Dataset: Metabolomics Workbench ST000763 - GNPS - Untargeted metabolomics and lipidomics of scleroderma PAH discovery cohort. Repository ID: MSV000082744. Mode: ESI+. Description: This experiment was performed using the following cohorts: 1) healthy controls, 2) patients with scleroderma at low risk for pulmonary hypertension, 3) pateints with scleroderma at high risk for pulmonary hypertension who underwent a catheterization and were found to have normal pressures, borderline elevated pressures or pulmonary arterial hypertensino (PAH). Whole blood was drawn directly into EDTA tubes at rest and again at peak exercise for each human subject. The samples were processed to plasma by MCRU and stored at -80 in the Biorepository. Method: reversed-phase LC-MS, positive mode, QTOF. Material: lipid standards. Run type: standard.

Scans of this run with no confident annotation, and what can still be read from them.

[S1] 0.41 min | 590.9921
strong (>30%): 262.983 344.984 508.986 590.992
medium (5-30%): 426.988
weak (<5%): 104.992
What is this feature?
Likely inorganic or metal-containing ion. Estimated probability 0.80.

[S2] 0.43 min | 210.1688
strong (>30%): 59.052 193.143 [C9H21O4+ (loss of NH3)]
medium (5-30%): 117.091 [C6H13O2+ (loss of C3H11NO2)] 127.954 175.134 [C9H19O3+ (loss of H2O + NH3)] 210.170 [precursor]
weak (<5%): 57.037 95.966 99.076 164.151
Which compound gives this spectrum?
Tentative composition C9H24NO4+. Another ion of the same compound would help confirm this. Estimated probability 0.54.

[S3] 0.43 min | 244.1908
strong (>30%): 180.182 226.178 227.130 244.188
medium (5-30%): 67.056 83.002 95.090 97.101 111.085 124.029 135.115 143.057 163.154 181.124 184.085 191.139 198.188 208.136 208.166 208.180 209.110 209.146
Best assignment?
Fragments with one fitting formula: 97.101 C7H13+.

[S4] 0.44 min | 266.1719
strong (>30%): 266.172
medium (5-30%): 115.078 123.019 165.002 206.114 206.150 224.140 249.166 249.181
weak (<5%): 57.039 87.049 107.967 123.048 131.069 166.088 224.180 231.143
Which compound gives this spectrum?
Composition C13H25NNaO3+; not identified further. Another ion of the same compound would help confirm this.

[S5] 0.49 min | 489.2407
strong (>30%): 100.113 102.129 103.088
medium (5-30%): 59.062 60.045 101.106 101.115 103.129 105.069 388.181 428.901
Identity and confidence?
Fragments with one fitting formula: 103.088 C4H11N2O+, 102.129 C6H16N+, 100.113 C6H14N+, 60.045 C2H6NO+. Tentative formulas, best first: C17H37N4O12+ (57% of fragment height).

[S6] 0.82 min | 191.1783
strong (>30%): 135.118 [C10H15+ (loss of C4H8)] 191.178 [precursor]
medium (5-30%): 71.942 77.041 79.054 [C6H7+] 83.090 91.057 105.071 [C8H9+ (loss of C6H14)] 107.086 [C8H11+ (loss of C6H12)] 113.952 119.086 [C9H11+ (loss of C5H12)] 121.102 [C9H13+ (loss of C5H10)] 130.932 130.976 133.101 [C10H13+ (loss of C4H10)] 148.111 149.073 149.130 154.982 156.103 172.986 173.101
Identity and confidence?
Composition C14H23+; not identified further. A better scan would help confirm this. Estimated probability 0.96.

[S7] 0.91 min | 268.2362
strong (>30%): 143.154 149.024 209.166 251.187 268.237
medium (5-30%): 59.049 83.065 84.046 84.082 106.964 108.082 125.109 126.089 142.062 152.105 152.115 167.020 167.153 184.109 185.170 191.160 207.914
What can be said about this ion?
Fragments with one fitting formula: 143.154 C8H19N2+, 59.049 C3H7O+.

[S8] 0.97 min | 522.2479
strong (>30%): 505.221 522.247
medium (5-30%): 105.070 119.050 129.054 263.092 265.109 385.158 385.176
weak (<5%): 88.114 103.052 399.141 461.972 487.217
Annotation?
Losses from the precursor: NH3 to 505.221. Fragments with one fitting formula: 105.070 C8H9+. Tentative formulas, best first: C25H41NNaO7S+ (85% of fragment height).

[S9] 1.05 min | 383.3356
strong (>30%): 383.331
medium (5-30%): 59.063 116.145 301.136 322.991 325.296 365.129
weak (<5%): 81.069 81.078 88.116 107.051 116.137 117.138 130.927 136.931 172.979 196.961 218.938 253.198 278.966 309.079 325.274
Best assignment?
Fragments with one fitting formula: 117.138 C6H17N2+, 116.145 C7H18N+.

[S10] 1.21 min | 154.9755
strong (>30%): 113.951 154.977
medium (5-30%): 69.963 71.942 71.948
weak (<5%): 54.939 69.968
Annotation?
Likely inorganic or metal-containing ion. Estimated probability 0.80.

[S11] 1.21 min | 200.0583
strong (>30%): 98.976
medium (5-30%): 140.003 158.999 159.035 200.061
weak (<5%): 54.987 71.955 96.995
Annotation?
Probably not a sample metabolite as such: calcium adduct ion, CaC7H14NO3+. Estimated probability 0.58.

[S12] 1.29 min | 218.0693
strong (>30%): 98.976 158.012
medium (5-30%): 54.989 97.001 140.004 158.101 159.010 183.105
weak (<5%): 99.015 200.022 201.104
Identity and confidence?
Probably not a sample metabolite as such: calcium adduct ion, CaC7H16NO4+. Estimated probability 0.62.

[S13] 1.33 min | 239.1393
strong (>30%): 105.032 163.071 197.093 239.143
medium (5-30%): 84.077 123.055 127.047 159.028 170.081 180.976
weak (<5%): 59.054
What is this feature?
Tentative composition C12H19N2O3+. A better scan would help confirm this.

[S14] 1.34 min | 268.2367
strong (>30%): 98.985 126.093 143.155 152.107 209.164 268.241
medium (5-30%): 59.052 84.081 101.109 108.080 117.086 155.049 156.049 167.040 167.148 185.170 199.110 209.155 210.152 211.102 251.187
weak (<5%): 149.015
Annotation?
Losses from the precursor: C3H9N to 209.164. Fragments with one fitting formula: 143.155 C8H19N2+, 101.109 C5H13N2+, 84.081 C5H10N+.

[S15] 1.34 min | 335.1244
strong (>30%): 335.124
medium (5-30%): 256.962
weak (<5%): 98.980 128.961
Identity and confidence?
Composition C19H20NaO4+; not identified further. Another ion of the same compound would help confirm this.

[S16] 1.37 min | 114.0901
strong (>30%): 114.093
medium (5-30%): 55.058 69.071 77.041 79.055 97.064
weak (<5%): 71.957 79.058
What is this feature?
Losses from the precursor: NH3 to 97.064.

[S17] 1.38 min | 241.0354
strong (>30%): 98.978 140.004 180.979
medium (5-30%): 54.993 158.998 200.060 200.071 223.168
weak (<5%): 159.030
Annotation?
Likely metal adduct ion. Estimated probability 0.53.

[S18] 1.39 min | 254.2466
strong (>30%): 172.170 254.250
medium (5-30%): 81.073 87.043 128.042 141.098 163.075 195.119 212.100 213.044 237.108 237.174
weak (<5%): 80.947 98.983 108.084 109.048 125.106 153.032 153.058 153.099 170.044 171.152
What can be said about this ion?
Tentative composition C16H32NO+. A better scan would help confirm this.

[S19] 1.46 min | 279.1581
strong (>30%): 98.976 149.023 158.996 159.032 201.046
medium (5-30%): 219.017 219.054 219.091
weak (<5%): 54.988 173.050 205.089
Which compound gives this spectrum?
Probably not a sample metabolite as such: calcium adduct ion, CaC10H27N2O4+. Estimated probability 0.73.

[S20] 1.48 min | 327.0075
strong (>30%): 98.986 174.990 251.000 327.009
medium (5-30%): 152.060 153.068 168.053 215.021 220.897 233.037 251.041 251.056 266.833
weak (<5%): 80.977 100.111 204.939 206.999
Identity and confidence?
Tentative composition C9H19Cl3O4P+. This spectrum alone may not be enough to confirm it.

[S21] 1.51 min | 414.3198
strong (>30%): 88.114 271.154 [C14H23O5+] 397.295 [C23H41O5+ (loss of NH3)] 414.324 [precursor]
medium (5-30%): 89.061 102.129 121.065 [C8H9O+] 133.085 165.091 [C10H13O2+] 209.116 353.943
weak (<5%): 71.087 177.113 180.978 183.098 231.915 233.903 274.148 276.923 294.024 327.088 337.163
Identity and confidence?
Tentative composition C23H44NO5+. A better scan would help confirm this. Estimated probability 0.70.
Structure candidates for C23H40O5 [M+NH4]+, most likely first: CCCCCCC(C)(C)c1ccc(OCCOCCOCCOCCO)cc1, p=27%; nonoxynol 4, CCCCCCCCCc1ccc(OCCOCCOCCOCCO)cc1, p=9%; not listed, p=64%

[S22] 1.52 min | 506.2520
strong (>30%): 489.229 [C30H33O6+ (loss of NH3)]
medium (5-30%): 105.071 [C8H9+] 249.112 [C14H17O4+] 369.170 [C22H25O5+] 506.255 [precursor]
weak (<5%): 225.127 233.125 383.149 385.890 385.978 445.872
Identity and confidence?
Tentative composition C30H36NO6+. Estimated probability 0.57.
